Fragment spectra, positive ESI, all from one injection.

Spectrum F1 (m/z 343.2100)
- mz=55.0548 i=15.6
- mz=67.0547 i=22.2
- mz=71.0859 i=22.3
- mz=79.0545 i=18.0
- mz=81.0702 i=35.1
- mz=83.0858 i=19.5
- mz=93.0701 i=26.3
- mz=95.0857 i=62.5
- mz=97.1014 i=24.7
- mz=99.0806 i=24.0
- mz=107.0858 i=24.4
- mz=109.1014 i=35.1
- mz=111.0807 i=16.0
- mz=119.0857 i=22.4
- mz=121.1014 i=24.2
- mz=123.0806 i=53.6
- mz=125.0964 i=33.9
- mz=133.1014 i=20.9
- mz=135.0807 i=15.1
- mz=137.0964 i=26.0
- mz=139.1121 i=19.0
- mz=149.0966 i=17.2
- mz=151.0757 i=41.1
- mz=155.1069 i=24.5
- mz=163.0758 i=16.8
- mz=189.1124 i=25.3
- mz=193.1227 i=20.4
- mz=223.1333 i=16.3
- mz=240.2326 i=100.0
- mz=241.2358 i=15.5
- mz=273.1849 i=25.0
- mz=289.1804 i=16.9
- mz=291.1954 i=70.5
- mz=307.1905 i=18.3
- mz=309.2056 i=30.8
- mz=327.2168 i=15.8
Small ions: 155.1069 C9H15O2+, 149.0966 C10H13O+, 139.1121 C9H15O+, 137.0964 C9H13O+, 135.0807 C9H11O+, 133.1014 C10H13+, 125.0964 C8H13O+, 123.0806 C8H11O+, 121.1014 C9H13+, 119.0857 C9H11+, 111.0807 C7H11O+, 109.1014 C8H13+, 107.0858 C8H11+, 99.0806 C6H11O+, 97.1014 C7H13+, 95.0857 C7H11+, 93.0701 C7H9+, 83.0858 C6H11+, 81.0702 C6H9+, 79.0545 C6H7+, 71.0859 C5H11+, 67.0547 C5H7+, 55.0548 C4H7+. RT = 3.2 min

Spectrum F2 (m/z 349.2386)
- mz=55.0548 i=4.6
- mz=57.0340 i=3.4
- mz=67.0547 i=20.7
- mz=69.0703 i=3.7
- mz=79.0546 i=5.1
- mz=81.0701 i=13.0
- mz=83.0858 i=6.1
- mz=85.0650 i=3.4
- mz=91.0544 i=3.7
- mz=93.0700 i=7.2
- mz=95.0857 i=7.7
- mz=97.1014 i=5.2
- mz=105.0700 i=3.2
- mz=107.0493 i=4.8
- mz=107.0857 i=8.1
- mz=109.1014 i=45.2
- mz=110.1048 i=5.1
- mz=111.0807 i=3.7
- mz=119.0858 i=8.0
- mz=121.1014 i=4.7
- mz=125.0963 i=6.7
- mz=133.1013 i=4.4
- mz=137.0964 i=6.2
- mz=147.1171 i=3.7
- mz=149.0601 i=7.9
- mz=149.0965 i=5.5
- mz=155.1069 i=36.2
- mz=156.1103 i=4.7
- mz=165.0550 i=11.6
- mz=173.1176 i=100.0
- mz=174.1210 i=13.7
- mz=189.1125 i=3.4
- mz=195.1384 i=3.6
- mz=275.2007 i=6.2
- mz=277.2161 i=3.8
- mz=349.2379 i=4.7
Composition C21H33O4+; not identified further. A better scan would help confirm this. (p = 0.94). RT = 3.2 min.
Fragment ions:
  m/z 349.2379 precursor
  m/z 275.2007 C18H27O2+
  m/z 173.1176 C9H17O3+
  m/z 165.0550 C9H9O3+
  m/z 155.1069 C9H15O2+
  m/z 149.0965 C10H13O+
  m/z 149.0601 C9H9O2+
  m/z 137.0964 C9H13O+
  m/z 133.1013 C10H13+
  m/z 125.0963 C8H13O+
  m/z 121.1014 C9H13+
  m/z 119.0858 C9H11+
  m/z 109.1014 C8H13+
  m/z 107.0857 C8H11+
  m/z 107.0493 C7H7O+
  m/z 97.1014 C7H13+
  m/z 95.0857 C7H11+
  m/z 93.0700 C7H9+
  m/z 83.0858 C6H11+
  m/z 81.0701 C6H9+
  m/z 79.0546 C6H7+
  m/z 67.0547 C5H7+
  m/z 55.0548 C4H7+

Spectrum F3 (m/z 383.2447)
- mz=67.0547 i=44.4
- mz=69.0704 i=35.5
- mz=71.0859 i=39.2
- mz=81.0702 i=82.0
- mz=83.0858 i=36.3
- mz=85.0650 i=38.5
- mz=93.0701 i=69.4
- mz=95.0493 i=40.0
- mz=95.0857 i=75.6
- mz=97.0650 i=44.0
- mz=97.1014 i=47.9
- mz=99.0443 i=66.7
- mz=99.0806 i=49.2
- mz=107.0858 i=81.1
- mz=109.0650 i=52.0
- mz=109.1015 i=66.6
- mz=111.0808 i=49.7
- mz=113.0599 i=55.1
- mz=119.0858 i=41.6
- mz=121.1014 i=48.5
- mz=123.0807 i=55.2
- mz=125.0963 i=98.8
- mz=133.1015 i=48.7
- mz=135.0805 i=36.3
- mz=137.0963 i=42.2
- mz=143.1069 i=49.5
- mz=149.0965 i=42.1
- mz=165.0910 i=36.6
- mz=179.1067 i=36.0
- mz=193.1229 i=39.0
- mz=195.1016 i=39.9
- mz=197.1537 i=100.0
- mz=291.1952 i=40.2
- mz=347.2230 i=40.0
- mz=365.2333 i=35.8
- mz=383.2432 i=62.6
Tentative composition C21H35O6+. (p = 0.71). RT = 3.2 min.
Fragment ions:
  m/z 383.2432 precursor
  m/z 365.2333 C21H33O5+
  m/z 347.2230 C21H31O4+
  m/z 291.1952 C18H27O3+
  m/z 197.1537 C12H21O2+
  m/z 195.1016 C11H15O3+
  m/z 193.1229 C12H17O2+
  m/z 179.1067 C11H15O2+
  m/z 165.0910 C10H13O2+
  m/z 149.0965 C10H13O+
  m/z 143.1069 C8H15O2+
  m/z 137.0963 C9H13O+
  m/z 135.0805 C9H11O+
  m/z 133.1015 C10H13+
  m/z 125.0963 C8H13O+
  m/z 123.0807 C8H11O+
  m/z 121.1014 C9H13+
  m/z 119.0858 C9H11+
  m/z 113.0599 C6H9O2+
  m/z 111.0808 C7H11O+
  m/z 109.1015 C8H13+
  m/z 109.0650 C7H9O+
  m/z 107.0858 C8H11+
  m/z 99.0806 C6H11O+
  m/z 99.0443 C5H7O2+
  m/z 97.1014 C7H13+
  m/z 97.0650 C6H9O+
  m/z 95.0857 C7H11+
  m/z 95.0493 C6H7O+
  m/z 93.0701 C7H9+
  m/z 85.0650 C5H9O+
  m/z 83.0858 C6H11+
  m/z 81.0702 C6H9+
  m/z 71.0859 C5H11+
  m/z 69.0704 C5H9+
  m/z 67.0547 C5H7+

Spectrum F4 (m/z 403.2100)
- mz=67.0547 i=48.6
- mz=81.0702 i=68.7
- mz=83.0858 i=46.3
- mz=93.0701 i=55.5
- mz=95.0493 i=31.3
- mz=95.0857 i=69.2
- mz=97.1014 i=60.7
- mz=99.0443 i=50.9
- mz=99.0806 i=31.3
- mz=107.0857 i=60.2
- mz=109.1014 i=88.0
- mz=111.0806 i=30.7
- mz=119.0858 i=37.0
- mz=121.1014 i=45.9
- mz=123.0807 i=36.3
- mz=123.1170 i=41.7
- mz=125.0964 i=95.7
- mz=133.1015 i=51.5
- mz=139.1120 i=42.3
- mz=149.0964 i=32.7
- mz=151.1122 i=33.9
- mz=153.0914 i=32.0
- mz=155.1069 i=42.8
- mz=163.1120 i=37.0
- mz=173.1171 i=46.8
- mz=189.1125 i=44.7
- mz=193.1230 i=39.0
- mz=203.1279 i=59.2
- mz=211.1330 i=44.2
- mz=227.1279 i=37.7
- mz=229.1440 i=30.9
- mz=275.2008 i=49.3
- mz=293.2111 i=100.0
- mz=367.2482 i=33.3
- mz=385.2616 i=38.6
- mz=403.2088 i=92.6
Tentative composition C21H32NaO6+. This ion alone may not settle the call. (p = 0.86). RT = 3.2 min.
Fragment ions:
  m/z 403.2088 precursor
  m/z 293.2111 C18H29O3+
  m/z 275.2008 C18H27O2+
  m/z 229.1440 C12H21O4+
  m/z 227.1279 C12H19O4+
  m/z 211.1330 C12H19O3+
  m/z 203.1279 C10H19O4+
  m/z 193.1230 C12H17O2+
  m/z 189.1125 C9H17O4+
  m/z 173.1171 C9H17O3+
  m/z 163.1120 C11H15O+
  m/z 155.1069 C9H15O2+
  m/z 153.0914 C9H13O2+
  m/z 151.1122 C10H15O+
  m/z 149.0964 C10H13O+
  m/z 139.1120 C9H15O+
  m/z 133.1015 C10H13+
  m/z 125.0964 C8H13O+
  m/z 123.1170 C9H15+
  m/z 123.0807 C8H11O+
  m/z 121.1014 C9H13+
  m/z 119.0858 C9H11+
  m/z 111.0806 C7H11O+
  m/z 109.1014 C8H13+
  m/z 107.0857 C8H11+
  m/z 99.0806 C6H11O+
  m/z 99.0443 C5H7O2+
  m/z 97.1014 C7H13+
  m/z 95.0857 C7H11+
  m/z 95.0493 C6H7O+
  m/z 93.0701 C7H9+
  m/z 83.0858 C6H11+
  m/z 81.0702 C6H9+
  m/z 67.0547 C5H7+

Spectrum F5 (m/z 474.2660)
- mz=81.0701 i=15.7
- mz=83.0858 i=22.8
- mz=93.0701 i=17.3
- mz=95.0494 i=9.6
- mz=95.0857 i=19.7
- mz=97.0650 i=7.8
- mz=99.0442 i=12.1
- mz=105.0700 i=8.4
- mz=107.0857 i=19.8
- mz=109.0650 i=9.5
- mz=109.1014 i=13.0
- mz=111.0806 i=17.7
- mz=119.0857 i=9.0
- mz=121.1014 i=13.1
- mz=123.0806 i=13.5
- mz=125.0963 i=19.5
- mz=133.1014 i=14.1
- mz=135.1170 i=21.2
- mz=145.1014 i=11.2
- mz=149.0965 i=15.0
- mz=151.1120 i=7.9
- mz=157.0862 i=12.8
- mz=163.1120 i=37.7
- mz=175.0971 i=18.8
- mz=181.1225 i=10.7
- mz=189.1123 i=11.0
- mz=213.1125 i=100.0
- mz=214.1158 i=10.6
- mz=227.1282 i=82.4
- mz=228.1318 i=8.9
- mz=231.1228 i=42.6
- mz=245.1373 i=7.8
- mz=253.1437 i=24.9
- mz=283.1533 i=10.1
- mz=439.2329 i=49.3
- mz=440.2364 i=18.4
Small ions: 163.1120 C11H15O+, 157.0862 C8H13O3+, 151.1120 C10H15O+, 149.0965 C10H13O+, 145.1014 C11H13+, 135.1170 C10H15+, 133.1014 C10H13+, 125.0963 C8H13O+, 123.0806 C8H11O+, 121.1014 C9H13+, 119.0857 C9H11+, 111.0806 C7H11O+, 109.1014 C8H13+, 109.0650 C7H9O+, 107.0857 C8H11+, 105.0700 C8H9+, 99.0442 C5H7O2+, 97.0650 C6H9O+, 95.0857 C7H11+, 95.0494 C6H7O+, 93.0701 C7H9+, 83.0858 C6H11+, 81.0701 C6H9+. RT = 3.2 min

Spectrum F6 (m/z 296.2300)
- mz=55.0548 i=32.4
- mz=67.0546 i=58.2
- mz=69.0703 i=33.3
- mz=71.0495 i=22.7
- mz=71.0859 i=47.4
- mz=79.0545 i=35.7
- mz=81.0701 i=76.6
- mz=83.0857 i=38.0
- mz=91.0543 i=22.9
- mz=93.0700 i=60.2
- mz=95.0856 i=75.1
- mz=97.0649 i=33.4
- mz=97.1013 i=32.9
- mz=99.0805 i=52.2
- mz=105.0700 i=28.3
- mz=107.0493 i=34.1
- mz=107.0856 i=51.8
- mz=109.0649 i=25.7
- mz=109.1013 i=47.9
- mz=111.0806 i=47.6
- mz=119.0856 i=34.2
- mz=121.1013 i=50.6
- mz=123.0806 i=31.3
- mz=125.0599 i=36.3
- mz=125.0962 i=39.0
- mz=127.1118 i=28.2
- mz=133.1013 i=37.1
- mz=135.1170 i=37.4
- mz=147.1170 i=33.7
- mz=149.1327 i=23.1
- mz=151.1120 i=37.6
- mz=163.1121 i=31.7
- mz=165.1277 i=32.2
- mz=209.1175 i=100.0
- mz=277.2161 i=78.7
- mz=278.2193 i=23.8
Tentative composition C18H31O3+. What was isolated is the M+1 isotope of that ion. (p = 0.82). RT = 3.1 min

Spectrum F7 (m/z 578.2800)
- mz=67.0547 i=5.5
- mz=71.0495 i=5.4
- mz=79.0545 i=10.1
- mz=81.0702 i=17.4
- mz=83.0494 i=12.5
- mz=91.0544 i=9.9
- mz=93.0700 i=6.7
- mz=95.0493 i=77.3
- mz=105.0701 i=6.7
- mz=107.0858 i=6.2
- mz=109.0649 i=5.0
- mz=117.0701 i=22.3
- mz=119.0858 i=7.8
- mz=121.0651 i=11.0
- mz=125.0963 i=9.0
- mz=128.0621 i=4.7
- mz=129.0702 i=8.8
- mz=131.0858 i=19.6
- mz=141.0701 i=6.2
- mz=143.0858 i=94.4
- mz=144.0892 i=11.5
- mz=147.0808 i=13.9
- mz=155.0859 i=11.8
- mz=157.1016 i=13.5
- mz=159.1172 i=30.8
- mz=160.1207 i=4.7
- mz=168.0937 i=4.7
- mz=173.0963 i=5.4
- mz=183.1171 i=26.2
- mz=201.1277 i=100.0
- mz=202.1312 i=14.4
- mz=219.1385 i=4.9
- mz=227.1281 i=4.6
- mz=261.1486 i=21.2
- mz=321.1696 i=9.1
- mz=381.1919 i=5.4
C26H44NO13+; most likely C26H40O13 as [M+NH4]+. No structure assigned. (p = 0.88). RT = 3.2 min.
Fragment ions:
  m/z 381.1919 C20H29O7+
  m/z 321.1696 C18H25O5+
  m/z 261.1486 C16H21O3+
  m/z 227.1281 C12H19O4+
  m/z 219.1385 C14H19O2+
  m/z 201.1277 C14H17O+
  m/z 183.1171 C14H15+
  m/z 173.0963 C12H13O+
  m/z 159.1172 C12H15+
  m/z 157.1016 C12H13+
  m/z 155.0859 C12H11+
  m/z 147.0808 C10H11O+
  m/z 143.0858 C11H11+
  m/z 141.0701 C11H9+
  m/z 131.0858 C10H11+
  m/z 129.0702 C10H9+
  m/z 125.0963 C8H13O+
  m/z 121.0651 C8H9O+
  m/z 119.0858 C9H11+
  m/z 117.0701 C9H9+
  m/z 109.0649 C7H9O+
  m/z 107.0858 C8H11+
  m/z 105.0701 C8H9+
  m/z 95.0493 C6H7O+
  m/z 93.0700 C7H9+
  m/z 91.0544 C7H7+
  m/z 83.0494 C5H7O+
  m/z 81.0702 C6H9+
  m/z 79.0545 C6H7+
  m/z 71.0495 C4H7O+
  m/z 67.0547 C5H7+

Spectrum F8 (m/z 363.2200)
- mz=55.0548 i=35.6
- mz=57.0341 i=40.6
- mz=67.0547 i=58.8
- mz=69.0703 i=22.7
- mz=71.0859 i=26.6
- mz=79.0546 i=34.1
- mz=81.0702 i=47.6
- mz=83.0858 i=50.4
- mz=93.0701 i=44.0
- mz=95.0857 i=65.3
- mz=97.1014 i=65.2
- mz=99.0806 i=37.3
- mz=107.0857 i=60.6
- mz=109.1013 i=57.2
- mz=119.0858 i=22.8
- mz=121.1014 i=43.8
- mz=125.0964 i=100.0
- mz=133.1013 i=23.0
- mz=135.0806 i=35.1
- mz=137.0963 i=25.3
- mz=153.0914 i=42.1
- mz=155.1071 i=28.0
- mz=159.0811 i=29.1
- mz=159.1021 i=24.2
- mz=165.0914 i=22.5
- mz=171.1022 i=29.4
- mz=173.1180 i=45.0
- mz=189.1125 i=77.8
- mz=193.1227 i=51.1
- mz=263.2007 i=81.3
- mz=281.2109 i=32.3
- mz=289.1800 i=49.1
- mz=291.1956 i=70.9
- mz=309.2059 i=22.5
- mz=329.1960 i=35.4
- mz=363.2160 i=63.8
Candidate ion formulas, none certain: C18H35O5S+, score 0.36. Small ions: 173.1180 C9H17O3+, 171.1022 C9H15O3+, 159.1021 C8H15O3+, 155.1071 C9H15O2+, 137.0963 C9H13O+, 135.0806 C9H11O+, 133.1013 C10H13+, 125.0964 C8H13O+, 121.1014 C9H13+, 119.0858 C9H11+, 109.1013 C8H13+, 107.0857 C8H11+, 99.0806 C6H11O+, 97.1014 C7H13+, 95.0857 C7H11+, 93.0701 C7H9+, 83.0858 C6H11+, 81.0702 C6H9+, 79.0546 C6H7+, 71.0859 C5H11+, 69.0703 C5H9+, 67.0547 C5H7+, 57.0341 C3H5O+, 55.0548 C4H7+. RT = 3.2 min

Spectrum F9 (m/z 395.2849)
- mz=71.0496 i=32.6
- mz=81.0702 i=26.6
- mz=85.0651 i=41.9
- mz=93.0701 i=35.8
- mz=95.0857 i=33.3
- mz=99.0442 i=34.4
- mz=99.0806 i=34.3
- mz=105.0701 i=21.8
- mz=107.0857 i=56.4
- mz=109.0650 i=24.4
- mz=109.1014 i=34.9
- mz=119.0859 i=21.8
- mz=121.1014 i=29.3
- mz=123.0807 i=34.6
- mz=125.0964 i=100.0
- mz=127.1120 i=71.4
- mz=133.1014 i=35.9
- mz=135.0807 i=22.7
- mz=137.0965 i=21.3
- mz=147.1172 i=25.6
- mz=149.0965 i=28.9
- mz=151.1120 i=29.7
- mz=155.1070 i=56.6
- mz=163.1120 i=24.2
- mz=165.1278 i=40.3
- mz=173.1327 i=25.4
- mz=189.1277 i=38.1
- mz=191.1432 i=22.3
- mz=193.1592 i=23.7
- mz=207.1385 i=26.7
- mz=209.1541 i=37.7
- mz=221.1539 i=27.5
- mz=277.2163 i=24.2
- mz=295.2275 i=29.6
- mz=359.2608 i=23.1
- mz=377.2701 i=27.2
Small ions: 173.1327 C13H17+, 165.1278 C11H17O+, 163.1120 C11H15O+, 155.1070 C9H15O2+, 151.1120 C10H15O+, 149.0965 C10H13O+, 147.1172 C11H15+, 137.0965 C9H13O+, 135.0807 C9H11O+, 133.1014 C10H13+, 127.1120 C8H15O+, 125.0964 C8H13O+, 123.0807 C8H11O+, 121.1014 C9H13+, 119.0859 C9H11+, 109.1014 C8H13+, 109.0650 C7H9O+, 107.0857 C8H11+, 105.0701 C8H9+, 99.0806 C6H11O+, 99.0442 C5H7O2+, 95.0857 C7H11+, 93.0701 C7H9+, 85.0651 C5H9O+, 81.0702 C6H9+, 71.0496 C4H7O+. RT = 3.2 min

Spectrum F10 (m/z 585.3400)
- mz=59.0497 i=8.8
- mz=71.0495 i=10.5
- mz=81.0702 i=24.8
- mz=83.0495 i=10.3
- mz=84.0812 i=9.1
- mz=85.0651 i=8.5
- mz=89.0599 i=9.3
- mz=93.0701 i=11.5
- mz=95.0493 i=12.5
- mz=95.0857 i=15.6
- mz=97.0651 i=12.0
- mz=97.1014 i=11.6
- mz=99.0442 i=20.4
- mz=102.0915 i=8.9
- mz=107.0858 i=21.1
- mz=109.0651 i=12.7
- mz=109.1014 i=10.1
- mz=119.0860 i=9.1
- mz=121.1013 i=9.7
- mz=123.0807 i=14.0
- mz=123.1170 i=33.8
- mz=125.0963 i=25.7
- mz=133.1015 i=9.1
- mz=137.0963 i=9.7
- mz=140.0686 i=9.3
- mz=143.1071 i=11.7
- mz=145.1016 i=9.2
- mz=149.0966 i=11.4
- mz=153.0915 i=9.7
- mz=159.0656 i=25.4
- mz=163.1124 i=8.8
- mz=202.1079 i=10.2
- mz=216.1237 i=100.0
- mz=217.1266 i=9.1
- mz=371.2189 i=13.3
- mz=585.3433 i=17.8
Candidate ion formulas, none certain: C29H49N2O10+, score 0.15. Small ions: 163.1124 C11H15O+, 149.0966 C10H13O+, 145.1016 C11H13+, 143.1071 C8H15O2+, 137.0963 C9H13O+, 133.1015 C10H13+, 125.0963 C8H13O+, 123.1170 C9H15+, 123.0807 C8H11O+, 121.1013 C9H13+, 119.0860 C9H11+, 109.1014 C8H13+, 109.0651 C7H9O+, 107.0858 C8H11+, 102.0915 C5H12NO+, 99.0442 C5H7O2+, 97.1014 C7H13+, 97.0651 C6H9O+, 95.0857 C7H11+, 95.0493 C6H7O+, 93.0701 C7H9+, 89.0599 C4H9O2+, 85.0651 C5H9O+, 84.0812 C5H10N+, 83.0495 C5H7O+, 81.0702 C6H9+, 71.0495 C4H7O+, 59.0497 C3H7O+. RT = 3.2 min

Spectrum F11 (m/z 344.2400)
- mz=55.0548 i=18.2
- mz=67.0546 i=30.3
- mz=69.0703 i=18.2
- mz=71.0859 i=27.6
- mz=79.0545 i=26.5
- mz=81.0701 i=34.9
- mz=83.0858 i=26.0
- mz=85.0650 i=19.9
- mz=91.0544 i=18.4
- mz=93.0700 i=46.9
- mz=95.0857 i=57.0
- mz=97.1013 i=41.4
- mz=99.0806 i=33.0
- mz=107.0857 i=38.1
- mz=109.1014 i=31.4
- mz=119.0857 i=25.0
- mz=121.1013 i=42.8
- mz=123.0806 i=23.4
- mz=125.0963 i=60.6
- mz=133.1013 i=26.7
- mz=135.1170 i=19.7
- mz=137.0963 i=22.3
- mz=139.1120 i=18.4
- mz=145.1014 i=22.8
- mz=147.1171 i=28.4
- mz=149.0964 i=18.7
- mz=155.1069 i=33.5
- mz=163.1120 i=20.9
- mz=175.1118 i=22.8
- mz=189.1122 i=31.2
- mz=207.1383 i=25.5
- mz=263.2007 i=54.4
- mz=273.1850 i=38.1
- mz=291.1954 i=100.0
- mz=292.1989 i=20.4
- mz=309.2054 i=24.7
Small ions: 147.1171 C11H15+, 145.1014 C11H13+, 139.1120 C9H15O+, 137.0963 C9H13O+, 135.1170 C10H15+, 133.1013 C10H13+, 125.0963 C8H13O+, 123.0806 C8H11O+, 121.1013 C9H13+, 119.0857 C9H11+, 109.1014 C8H13+, 107.0857 C8H11+, 99.0806 C6H11O+, 97.1013 C7H13+, 95.0857 C7H11+, 93.0700 C7H9+, 91.0544 C7H7+, 85.0650 C5H9O+, 83.0858 C6H11+, 81.0701 C6H9+, 79.0545 C6H7+, 71.0859 C5H11+, 69.0703 C5H9+, 67.0546 C5H7+, 55.0548 C4H7+. RT = 3.2 min

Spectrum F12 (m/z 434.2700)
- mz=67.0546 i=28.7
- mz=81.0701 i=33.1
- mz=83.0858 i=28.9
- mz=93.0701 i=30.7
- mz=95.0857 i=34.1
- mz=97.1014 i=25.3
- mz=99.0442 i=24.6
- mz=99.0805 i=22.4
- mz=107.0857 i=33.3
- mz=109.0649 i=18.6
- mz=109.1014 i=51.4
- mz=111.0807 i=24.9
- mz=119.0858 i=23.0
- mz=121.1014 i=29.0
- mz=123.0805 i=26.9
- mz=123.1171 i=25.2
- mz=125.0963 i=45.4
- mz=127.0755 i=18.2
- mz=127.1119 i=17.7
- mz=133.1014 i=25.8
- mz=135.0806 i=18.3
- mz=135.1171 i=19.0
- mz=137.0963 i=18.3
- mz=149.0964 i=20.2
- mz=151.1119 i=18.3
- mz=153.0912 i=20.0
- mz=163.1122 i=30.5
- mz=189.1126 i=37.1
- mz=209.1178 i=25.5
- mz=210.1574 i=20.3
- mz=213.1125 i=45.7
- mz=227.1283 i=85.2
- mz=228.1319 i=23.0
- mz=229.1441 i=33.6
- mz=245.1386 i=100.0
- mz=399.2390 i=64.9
Small ions: 163.1122 C11H15O+, 151.1119 C10H15O+, 149.0964 C10H13O+, 137.0963 C9H13O+, 135.1171 C10H15+, 135.0806 C9H11O+, 133.1014 C10H13+, 127.1119 C8H15O+, 127.0755 C7H11O2+, 125.0963 C8H13O+, 123.1171 C9H15+, 123.0805 C8H11O+, 121.1014 C9H13+, 119.0858 C9H11+, 111.0807 C7H11O+, 109.1014 C8H13+, 109.0649 C7H9O+, 107.0857 C8H11+, 99.0805 C6H11O+, 99.0442 C5H7O2+, 97.1014 C7H13+, 95.0857 C7H11+, 93.0701 C7H9+, 83.0858 C6H11+, 81.0701 C6H9+, 67.0546 C5H7+. RT = 3.2 min

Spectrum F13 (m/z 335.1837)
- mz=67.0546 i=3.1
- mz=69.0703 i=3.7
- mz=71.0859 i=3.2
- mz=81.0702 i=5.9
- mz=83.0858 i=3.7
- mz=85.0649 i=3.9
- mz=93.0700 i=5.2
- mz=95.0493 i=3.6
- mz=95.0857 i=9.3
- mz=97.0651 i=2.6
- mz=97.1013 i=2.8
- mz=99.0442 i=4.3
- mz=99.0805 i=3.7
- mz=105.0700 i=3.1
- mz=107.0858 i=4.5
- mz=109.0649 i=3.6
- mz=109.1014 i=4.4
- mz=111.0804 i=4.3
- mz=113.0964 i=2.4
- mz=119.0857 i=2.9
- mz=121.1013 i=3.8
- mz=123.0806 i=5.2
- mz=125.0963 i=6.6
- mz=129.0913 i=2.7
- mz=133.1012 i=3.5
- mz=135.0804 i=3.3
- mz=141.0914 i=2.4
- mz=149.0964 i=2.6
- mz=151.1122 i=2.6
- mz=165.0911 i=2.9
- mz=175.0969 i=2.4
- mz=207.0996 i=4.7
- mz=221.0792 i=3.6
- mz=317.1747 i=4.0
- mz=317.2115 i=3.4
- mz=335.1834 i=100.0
C17H28NaO5+; most likely C17H28O5 as [M+Na]+. No structure assigned. A better scan would help confirm this. (p = 0.74). RT = 3.1 min.
Fragment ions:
  m/z 335.1834 precursor
  m/z 221.0792 C10H14NaO4+
  m/z 207.0996 C10H16NaO3+
  m/z 175.0969 C8H15O4+
  m/z 165.0911 C10H13O2+
  m/z 151.1122 C10H15O+
  m/z 149.0964 C10H13O+
  m/z 141.0914 C8H13O2+
  m/z 135.0804 C9H11O+
  m/z 133.1012 C10H13+
  m/z 129.0913 C7H13O2+
  m/z 125.0963 C8H13O+
  m/z 123.0806 C8H11O+
  m/z 121.1013 C9H13+
  m/z 119.0857 C9H11+
  m/z 113.0964 C7H13O+
  m/z 111.0804 C7H11O+
  m/z 109.1014 C8H13+
  m/z 109.0649 C7H9O+
  m/z 107.0858 C8H11+
  m/z 105.0700 C8H9+
  m/z 99.0805 C6H11O+
  m/z 99.0442 C5H7O2+
  m/z 97.1013 C7H13+
  m/z 97.0651 C6H9O+
  m/z 95.0857 C7H11+
  m/z 95.0493 C6H7O+
  m/z 93.0700 C7H9+
  m/z 85.0649 C5H9O+
  m/z 83.0858 C6H11+
  m/z 81.0702 C6H9+
  m/z 71.0859 C5H11+
  m/z 69.0703 C5H9+
  m/z 67.0546 C5H7+

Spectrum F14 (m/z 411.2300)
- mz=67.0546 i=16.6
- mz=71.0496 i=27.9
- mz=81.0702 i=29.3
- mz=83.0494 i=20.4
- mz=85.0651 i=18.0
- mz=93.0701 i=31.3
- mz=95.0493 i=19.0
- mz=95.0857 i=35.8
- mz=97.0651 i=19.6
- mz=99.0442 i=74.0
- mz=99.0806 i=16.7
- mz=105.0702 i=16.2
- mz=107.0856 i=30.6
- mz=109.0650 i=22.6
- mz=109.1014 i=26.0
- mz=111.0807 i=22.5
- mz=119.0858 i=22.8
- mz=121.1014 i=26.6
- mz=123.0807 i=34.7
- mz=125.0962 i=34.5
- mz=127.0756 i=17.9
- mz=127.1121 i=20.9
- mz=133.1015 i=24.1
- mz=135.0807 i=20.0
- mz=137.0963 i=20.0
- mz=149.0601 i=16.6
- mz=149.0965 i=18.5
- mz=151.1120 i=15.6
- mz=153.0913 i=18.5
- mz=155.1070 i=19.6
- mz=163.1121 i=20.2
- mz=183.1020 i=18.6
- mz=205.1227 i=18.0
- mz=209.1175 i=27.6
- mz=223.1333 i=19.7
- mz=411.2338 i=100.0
Tentative composition C21H35N2O4S+. This ion alone may not settle the call. (p = 0.60). RT = 3.2 min.
Fragment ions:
  m/z 411.2338 precursor
  m/z 223.1333 C13H19O3+
  m/z 209.1175 C12H17O3+
  m/z 205.1227 C13H17O2+
  m/z 183.1020 C10H15O3+
  m/z 163.1121 C11H15O+
  m/z 155.1070 C9H15O2+
  m/z 153.0913 C9H13O2+
  m/z 151.1120 C10H15O+
  m/z 149.0965 C10H13O+
  m/z 149.0601 C9H9O2+
  m/z 137.0963 C9H13O+
  m/z 135.0807 C9H11O+
  m/z 133.1015 C10H13+
  m/z 127.1121 C8H15O+
  m/z 127.0756 C7H11O2+
  m/z 125.0962 C8H13O+
  m/z 123.0807 C8H11O+
  m/z 121.1014 C9H13+
  m/z 119.0858 C9H11+
  m/z 111.0807 C7H11O+
  m/z 109.1014 C8H13+
  m/z 109.0650 C7H9O+
  m/z 107.0856 C8H11+
  m/z 105.0702 C8H9+
  m/z 99.0806 C6H11O+
  m/z 99.0442 C5H7O2+
  m/z 97.0651 C6H9O+
  m/z 95.0857 C7H11+
  m/z 95.0493 C6H7O+
  m/z 93.0701 C7H9+
  m/z 85.0651 C5H9O+
  m/z 83.0494 C5H7O+
  m/z 81.0702 C6H9+
  m/z 71.0496 C4H7O+
  m/z 67.0546 C5H7+

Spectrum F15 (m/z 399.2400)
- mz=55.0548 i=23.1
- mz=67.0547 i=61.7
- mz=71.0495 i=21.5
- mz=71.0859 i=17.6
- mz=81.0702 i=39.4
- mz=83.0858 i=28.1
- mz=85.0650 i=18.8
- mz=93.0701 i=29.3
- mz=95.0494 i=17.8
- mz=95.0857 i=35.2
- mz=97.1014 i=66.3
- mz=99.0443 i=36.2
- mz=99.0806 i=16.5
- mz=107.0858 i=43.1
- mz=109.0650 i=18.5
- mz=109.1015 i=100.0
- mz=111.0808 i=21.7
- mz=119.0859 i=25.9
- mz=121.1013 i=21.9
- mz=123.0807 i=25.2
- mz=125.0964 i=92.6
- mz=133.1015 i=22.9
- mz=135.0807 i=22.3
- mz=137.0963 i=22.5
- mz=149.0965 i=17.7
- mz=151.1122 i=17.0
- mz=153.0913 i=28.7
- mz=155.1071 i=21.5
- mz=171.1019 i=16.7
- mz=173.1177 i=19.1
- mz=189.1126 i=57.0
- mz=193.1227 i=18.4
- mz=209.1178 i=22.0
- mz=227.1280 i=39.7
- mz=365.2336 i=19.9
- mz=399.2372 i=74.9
C21H35O7+; most likely C21H34O7 as [M+H]+. No structure assigned. (p = 0.86). RT = 3.2 min.
Fragment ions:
  m/z 399.2372 precursor
  m/z 227.1280 C12H19O4+
  m/z 209.1178 C12H17O3+
  m/z 193.1227 C12H17O2+
  m/z 189.1126 C9H17O4+
  m/z 173.1177 C9H17O3+
  m/z 171.1019 C9H15O3+
  m/z 155.1071 C9H15O2+
  m/z 153.0913 C9H13O2+
  m/z 151.1122 C10H15O+
  m/z 149.0965 C10H13O+
  m/z 137.0963 C9H13O+
  m/z 135.0807 C9H11O+
  m/z 133.1015 C10H13+
  m/z 125.0964 C8H13O+
  m/z 123.0807 C8H11O+
  m/z 121.1013 C9H13+
  m/z 119.0859 C9H11+
  m/z 111.0808 C7H11O+
  m/z 109.1015 C8H13+
  m/z 109.0650 C7H9O+
  m/z 107.0858 C8H11+
  m/z 99.0806 C6H11O+
  m/z 99.0443 C5H7O2+
  m/z 97.1014 C7H13+
  m/z 95.0857 C7H11+
  m/z 95.0494 C6H7O+
  m/z 93.0701 C7H9+
  m/z 85.0650 C5H9O+
  m/z 83.0858 C6H11+
  m/z 81.0702 C6H9+
  m/z 71.0859 C5H11+
  m/z 71.0495 C4H7O+
  m/z 67.0547 C5H7+
  m/z 55.0548 C4H7+

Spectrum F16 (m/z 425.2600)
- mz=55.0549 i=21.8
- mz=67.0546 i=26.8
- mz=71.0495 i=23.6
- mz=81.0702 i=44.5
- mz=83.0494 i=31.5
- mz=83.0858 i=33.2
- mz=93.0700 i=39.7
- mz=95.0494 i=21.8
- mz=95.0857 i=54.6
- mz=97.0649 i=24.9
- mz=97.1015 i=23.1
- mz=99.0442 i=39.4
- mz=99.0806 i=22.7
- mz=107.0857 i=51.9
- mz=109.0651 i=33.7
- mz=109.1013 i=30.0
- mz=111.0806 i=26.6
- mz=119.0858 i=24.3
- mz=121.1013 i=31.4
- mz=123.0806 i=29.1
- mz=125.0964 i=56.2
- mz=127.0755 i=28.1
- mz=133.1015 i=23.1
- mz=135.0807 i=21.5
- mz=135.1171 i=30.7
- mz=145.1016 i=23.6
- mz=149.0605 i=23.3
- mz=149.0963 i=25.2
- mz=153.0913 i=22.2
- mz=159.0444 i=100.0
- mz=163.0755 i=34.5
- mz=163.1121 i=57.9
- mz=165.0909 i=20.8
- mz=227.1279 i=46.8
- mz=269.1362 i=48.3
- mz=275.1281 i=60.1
Small ions: 163.1121 C11H15O+, 149.0963 C10H13O+, 145.1016 C11H13+, 135.1171 C10H15+, 135.0807 C9H11O+, 133.1015 C10H13+, 127.0755 C7H11O2+, 125.0964 C8H13O+, 123.0806 C8H11O+, 121.1013 C9H13+, 119.0858 C9H11+, 111.0806 C7H11O+, 109.1013 C8H13+, 109.0651 C7H9O+, 107.0857 C8H11+, 99.0806 C6H11O+, 99.0442 C5H7O2+, 97.1015 C7H13+, 97.0649 C6H9O+, 95.0857 C7H11+, 95.0494 C6H7O+, 93.0700 C7H9+, 83.0858 C6H11+, 83.0494 C5H7O+, 81.0702 C6H9+, 71.0495 C4H7O+, 67.0546 C5H7+, 55.0549 C4H7+. RT = 3.2 min

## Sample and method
Organism or sample type: Homo sapiens
MS platform: Q Exactive
Study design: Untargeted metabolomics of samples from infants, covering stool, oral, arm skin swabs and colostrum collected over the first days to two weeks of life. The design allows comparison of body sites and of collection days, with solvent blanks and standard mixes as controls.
Material: arm skin swab
Time: day 2
Extract: ethanol-water (9:1)
Method: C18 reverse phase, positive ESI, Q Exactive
Keywords: SEED, untargeted metabolomics, fecal
